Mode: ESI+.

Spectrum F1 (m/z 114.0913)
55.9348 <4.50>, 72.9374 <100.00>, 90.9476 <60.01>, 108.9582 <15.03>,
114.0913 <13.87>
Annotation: Best ion formula, uncertain: C6H12NO+. Some main peaks are unassigned, so the spectrum may be mixed. RT = 12 s

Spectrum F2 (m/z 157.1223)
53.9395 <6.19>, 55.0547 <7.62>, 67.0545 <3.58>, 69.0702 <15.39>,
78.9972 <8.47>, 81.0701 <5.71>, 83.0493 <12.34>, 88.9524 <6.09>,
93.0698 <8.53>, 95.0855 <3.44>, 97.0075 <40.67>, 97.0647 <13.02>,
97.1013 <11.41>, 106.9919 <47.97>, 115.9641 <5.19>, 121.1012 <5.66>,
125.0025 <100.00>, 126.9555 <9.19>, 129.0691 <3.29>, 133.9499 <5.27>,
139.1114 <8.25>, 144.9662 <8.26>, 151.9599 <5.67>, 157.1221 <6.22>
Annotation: Likely formula C9H16O2 ([M+H]+, ion C9H17O2+). Some main peaks are unassigned, so the spectrum may be mixed. RT = 13 s

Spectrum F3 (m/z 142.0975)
55.0547 <3.37>, 60.0560 <37.52>, 82.0652 <71.04> C5H8N+ (CH4N2O lost), 83.0492 <100.00> C5H7O+ (CH5N3 lost),
83.0603 <36.16> C4H7N2+ (C2H5NO lost), 84.0557 <20.46> C3H6N3+ (C3H6O lost), 100.0756 <40.23> C5H10NO+ (CH2N2 lost), 124.0868 <13.82> C6H10N3+ (H2O lost),
124.9374 <71.83>, 125.0708 <12.98> C6H9N2O+ (NH3 lost), 142.0974 <26.73> C6H12N3O+ precursor
Annotation: Likely formula C6H11N3O ([M+H]+, ion C6H12N3O+). Estimated probability 0.80. RT = 17 s

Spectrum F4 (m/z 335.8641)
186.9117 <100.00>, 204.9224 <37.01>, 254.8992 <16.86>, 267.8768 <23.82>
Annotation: Likely inorganic or metal-containing ion. Estimated probability 0.80. RT = 21 s

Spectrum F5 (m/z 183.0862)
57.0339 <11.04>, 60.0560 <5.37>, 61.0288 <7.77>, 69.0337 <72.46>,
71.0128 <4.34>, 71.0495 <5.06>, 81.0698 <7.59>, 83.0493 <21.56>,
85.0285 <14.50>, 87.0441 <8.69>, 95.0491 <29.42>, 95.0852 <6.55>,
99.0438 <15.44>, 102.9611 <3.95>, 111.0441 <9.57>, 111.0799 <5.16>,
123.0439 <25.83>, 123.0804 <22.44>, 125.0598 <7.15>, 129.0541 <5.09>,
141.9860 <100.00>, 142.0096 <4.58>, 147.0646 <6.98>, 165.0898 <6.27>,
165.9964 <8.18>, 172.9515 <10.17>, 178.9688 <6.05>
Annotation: The ion is C6H15O6+. RT = 24 s

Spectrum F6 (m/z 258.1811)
60.0561 <100.00>, 71.0494 <4.05> C4H7O+ (C8H17N3O2 lost), 94.0653 <3.76>, 95.0492 <6.38> C6H7O+ (C6H17N3O2 lost),
99.0440 <3.07>, 100.0868 <7.10> C4H10N3+ (C8H14O3 lost), 127.1118 <13.04> C8H15O+ (C4H9N3O2 lost), 137.0957 <4.94> C9H13O+ (C3H11N3O2 lost),
155.1068 <9.31> C9H15O2+ (C3H9N3O lost), 181.0858 <4.78>, 181.1226 <10.37> C11H17O2+ (CH7N3O lost), 204.1130 <3.92>,
222.1235 <8.33>, 240.1337 <12.82>, 240.1702 <6.13> C12H22N3O2+ (H2O lost), 258.1807 <28.49> C12H24N3O3+ precursor
Annotation: Best ion formula, uncertain: C12H24N3O3+. Estimated probability 0.51. RT = 33 s

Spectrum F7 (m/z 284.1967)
58.0655 <13.96> C3H8N+, 60.0560 <45.87>, 67.0548 <3.74>, 71.0500 <3.52>,
85.0648 <17.83> C5H9O+ (C9H17N3O2 lost), 95.0854 <4.12> C7H11+ (C7H15N3O3 lost), 99.0441 <16.80> C5H7O2+ (C9H19N3O lost), 100.0868 <100.00> C4H10N3+ (C10H16O3 lost),
107.0853 <7.20> C8H11+ (C6H15N3O3 lost), 109.0647 <9.28> C7H9O+ (C7H17N3O2 lost), 125.0963 <5.42> C8H13O+ (C6H13N3O2 lost), 149.0954 <6.54> C10H13O+ (C4H13N3O2 lost),
152.0567 <13.09>, 164.9201 <8.76>, 165.0913 <3.81>, 167.1067 <22.07> C10H15O2+ (C4H11N3O lost),
182.1831 <3.77>, 224.1277 <8.80> C12H18NO3+ (C2H8N2 lost), 266.1499 <16.16>, 284.1969 <39.38> C14H26N3O3+ precursor
Annotation: Best ion formula, uncertain: C14H26N3O3+. This ion alone may not settle the call. Estimated probability 0.69. RT = 33 s

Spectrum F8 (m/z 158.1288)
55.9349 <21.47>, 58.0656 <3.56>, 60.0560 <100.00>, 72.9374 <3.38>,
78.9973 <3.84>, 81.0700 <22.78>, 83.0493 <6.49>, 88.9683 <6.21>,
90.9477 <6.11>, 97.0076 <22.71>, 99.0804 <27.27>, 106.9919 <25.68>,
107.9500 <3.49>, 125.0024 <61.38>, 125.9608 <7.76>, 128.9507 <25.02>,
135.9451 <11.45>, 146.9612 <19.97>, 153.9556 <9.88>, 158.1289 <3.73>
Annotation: Best ion formula, uncertain: C7H16N3O+. Some main peaks are unassigned, so the spectrum may be mixed. RT = 37 s

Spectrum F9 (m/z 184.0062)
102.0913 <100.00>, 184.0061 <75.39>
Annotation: Best ion formula, uncertain: C7H6NO3S+. Some main peaks are unassigned, so the spectrum may be mixed. RT = 38 s

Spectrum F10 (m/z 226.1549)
60.0560 <100.00>, 84.0808 <19.55> C5H10N+ (C6H10N2O2 lost), 85.0599 <6.30>, 85.0648 <46.64> C5H9O+ (C6H11N3O lost),
86.0714 <5.09> C3H8N3+ (C8H12O2 lost), 98.0713 <5.89> C4H8N3+ (C7H12O2 lost), 107.0860 <4.91> C8H11+ (C3H9N3O2 lost), 129.1719 <4.10>,
141.0912 <3.99>, 142.1228 <7.23> C8H16NO+ (C3H4N2O lost), 166.1223 <7.15> C10H16NO+ (CH4N2O lost), 180.1125 <3.70>,
184.1320 <5.23>, 208.1044 <5.23>, 208.1452 <28.80> C11H18N3O+ (H2O lost), 226.1553 <50.90> C11H20N3O2+ precursor
Annotation: Tentatively C=CCCC(=O)NC(=N)NC(=O)CC(C)C (C11H19N3O2, [M+H]+). Estimated probability 0.50. RT = 42 s.
Possible structures for C11H19N3O2 [M+H]+ (probability): C=CCCC(=O)NC(=N)NC(=O)CC(C)C (50%); none of these (50%)

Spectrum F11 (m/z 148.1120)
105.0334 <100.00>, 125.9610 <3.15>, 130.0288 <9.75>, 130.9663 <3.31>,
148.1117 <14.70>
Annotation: The ion is C10H14N+. This ion alone may not settle the call. Some main peaks are unassigned, so the spectrum may be mixed. RT = 42 s

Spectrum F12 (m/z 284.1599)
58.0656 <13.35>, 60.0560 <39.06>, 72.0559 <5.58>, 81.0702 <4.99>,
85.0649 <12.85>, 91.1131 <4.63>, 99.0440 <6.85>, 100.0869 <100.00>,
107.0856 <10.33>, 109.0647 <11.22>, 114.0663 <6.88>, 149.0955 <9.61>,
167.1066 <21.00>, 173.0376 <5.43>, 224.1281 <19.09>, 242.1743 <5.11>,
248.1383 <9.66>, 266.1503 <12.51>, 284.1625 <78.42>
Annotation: Losses from the precursor: H2O to 266.1503. Tentative formulas, best first: C13H22N3O4+, score 0.87. Top candidate: [M+H]+ of C13H21N3O4. Under C13H22N3O4+: peaks explained: 266.1503 C13H20N3O3+, 248.1383 C13H18N3O2+, 224.1281 C12H18NO3+, 167.1066 C10H15O2+, 149.0955 C10H13O+, 114.0663 C4H8N3O+, 109.0647 C7H9O+, 107.0856 C8H11+, 100.0869 C4H10N3+, 99.0440 C5H7O2+, 85.0649 C5H9O+, 81.0702 C6H9+, 58.0656 C3H8N+. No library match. RT = 43 s

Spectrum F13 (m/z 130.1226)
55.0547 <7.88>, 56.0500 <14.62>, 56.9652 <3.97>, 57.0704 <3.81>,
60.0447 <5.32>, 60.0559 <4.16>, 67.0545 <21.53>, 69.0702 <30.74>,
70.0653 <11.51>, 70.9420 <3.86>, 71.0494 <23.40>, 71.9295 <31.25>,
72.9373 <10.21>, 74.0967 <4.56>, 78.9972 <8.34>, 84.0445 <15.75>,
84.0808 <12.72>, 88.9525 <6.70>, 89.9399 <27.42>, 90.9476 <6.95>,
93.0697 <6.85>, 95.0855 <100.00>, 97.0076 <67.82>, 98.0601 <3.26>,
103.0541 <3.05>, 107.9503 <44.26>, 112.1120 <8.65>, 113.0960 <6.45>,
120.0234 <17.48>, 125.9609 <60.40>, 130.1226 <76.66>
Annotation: Likely formula C7H15NO ([M+H]+, ion C7H16NO+). RT = 43 s

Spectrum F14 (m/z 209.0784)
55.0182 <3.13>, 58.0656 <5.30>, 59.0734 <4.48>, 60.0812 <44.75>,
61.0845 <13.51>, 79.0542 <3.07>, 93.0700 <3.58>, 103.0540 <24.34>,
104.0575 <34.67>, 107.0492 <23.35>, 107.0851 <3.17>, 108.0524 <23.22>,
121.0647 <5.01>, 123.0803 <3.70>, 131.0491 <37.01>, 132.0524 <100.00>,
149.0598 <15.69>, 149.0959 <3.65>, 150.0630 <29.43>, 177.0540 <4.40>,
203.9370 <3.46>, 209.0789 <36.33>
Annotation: The ion is C9H14NaO4+. This ion alone may not settle the call. RT = 44 s

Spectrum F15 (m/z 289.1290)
60.0560 <20.89>, 66.0245 <4.19>, 79.0376 <4.62>, 179.9906 <5.32>,
212.0708 <15.23> C13H10NO2+ (CH7N3O lost), 218.7878 <4.83>, 230.0809 <66.02> C13H12NO3+ (CH5N3 lost), 257.1699 <5.69>,
289.1295 <100.00> C14H17N4O3+ precursor
Annotation: Best ion formula, uncertain: C14H17N4O3+. Estimated probability 0.63. RT = 45 s

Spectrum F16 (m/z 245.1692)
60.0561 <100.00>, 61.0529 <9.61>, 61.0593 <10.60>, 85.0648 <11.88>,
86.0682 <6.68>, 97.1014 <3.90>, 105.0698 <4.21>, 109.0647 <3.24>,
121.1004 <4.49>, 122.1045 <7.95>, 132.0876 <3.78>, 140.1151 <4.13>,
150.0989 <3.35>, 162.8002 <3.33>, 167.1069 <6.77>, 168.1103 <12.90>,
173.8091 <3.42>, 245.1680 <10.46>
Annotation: Best ion formula, uncertain: C11H22N3O3+. What was isolated is the M+1 isotope of that ion. Estimated probability 0.57. RT = 46 s

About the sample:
Source given for the study: environmental samples
Instrument: Q Exactive
Method: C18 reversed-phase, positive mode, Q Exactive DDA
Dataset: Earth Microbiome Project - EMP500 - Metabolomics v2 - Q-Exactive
